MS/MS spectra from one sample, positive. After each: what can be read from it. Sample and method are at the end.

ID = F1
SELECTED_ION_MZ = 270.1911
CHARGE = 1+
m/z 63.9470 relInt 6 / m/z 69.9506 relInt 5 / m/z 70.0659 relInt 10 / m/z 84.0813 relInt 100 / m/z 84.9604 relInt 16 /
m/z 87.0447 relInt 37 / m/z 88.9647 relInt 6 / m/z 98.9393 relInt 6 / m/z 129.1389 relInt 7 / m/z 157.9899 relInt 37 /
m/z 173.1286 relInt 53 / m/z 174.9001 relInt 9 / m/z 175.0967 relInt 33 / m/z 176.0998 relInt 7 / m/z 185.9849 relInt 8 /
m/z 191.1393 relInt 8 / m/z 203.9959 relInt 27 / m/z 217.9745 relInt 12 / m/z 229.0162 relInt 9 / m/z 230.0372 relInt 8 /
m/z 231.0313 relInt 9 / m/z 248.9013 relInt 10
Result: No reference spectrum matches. No formula scored well. Small ions: 173.1286 C8H17N2O2+, 129.1389 C7H17N2+, 84.0813 C5H10N+. Elutes at 0.7 min.

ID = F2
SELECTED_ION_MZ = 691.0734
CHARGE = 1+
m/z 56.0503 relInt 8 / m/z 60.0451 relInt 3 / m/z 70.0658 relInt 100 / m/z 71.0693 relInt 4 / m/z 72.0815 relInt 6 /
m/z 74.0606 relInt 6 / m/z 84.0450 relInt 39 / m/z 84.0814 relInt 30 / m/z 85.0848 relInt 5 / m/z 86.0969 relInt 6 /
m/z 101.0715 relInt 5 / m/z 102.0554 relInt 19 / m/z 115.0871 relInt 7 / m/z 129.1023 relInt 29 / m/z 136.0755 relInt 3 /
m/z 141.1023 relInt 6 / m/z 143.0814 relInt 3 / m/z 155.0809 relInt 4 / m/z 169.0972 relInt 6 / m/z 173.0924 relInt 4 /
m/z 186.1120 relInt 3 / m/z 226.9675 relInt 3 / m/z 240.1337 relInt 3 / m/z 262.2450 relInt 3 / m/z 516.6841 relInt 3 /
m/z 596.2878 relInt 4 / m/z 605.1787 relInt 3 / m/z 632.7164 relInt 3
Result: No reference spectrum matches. No formula scored well. Small ions: 129.1023 C6H13N2O+, 84.0814 C5H10N+, 84.0450 C4H6NO+. Elutes at 2.7 min.

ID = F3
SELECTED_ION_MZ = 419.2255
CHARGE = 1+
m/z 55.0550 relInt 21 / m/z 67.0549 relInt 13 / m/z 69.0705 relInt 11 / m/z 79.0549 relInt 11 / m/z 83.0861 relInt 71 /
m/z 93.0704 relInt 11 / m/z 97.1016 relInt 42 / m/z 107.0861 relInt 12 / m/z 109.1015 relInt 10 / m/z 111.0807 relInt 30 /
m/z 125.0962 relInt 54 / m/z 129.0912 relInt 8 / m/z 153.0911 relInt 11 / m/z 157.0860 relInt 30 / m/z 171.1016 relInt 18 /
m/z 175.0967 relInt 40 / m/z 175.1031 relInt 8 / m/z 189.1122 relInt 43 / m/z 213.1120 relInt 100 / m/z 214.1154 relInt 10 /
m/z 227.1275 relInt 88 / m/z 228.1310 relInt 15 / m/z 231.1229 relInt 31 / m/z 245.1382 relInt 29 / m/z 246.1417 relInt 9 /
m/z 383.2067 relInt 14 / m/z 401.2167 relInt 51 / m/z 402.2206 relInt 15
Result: Tentative composition C20H35O9+. Elutes at 3.8 min.

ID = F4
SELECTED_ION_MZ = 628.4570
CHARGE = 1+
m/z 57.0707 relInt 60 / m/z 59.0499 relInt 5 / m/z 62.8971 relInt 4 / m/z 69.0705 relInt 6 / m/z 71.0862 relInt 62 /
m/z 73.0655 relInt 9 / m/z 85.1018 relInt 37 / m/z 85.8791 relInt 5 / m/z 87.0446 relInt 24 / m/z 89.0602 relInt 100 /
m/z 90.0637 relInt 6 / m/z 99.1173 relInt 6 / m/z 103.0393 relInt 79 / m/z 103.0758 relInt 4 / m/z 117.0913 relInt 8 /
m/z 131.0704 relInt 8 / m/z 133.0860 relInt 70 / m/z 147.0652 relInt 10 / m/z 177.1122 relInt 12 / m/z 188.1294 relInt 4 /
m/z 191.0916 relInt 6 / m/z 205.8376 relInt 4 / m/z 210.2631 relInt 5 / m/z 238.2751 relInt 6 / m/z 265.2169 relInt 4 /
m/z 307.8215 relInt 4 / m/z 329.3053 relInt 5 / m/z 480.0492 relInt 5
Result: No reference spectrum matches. No formula scored well. Small ions: 133.0860 C6H13O3+, 103.0393 C4H7O3+, 89.0602 C4H9O2+. Elutes at 6.1 min.

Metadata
Sample origin: Homo sapiens
MS platform: Q Exactive
Study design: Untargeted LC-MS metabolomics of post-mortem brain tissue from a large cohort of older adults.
Run details: material: brain tissue
Data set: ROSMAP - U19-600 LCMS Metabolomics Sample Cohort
Keywords: brain
